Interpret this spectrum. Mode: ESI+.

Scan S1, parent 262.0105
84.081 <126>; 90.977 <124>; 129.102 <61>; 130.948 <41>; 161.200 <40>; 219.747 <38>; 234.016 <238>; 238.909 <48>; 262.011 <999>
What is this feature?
Mass differences fit CO to 234.016. RT 32 s.

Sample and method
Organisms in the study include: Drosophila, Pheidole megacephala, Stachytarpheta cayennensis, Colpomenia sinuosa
Instrument: Q Exactive
Extract: methanol-water (4:1)
Latitude and longitude as deposited: 21.63 N, 158.04 W
Material: insect
Method: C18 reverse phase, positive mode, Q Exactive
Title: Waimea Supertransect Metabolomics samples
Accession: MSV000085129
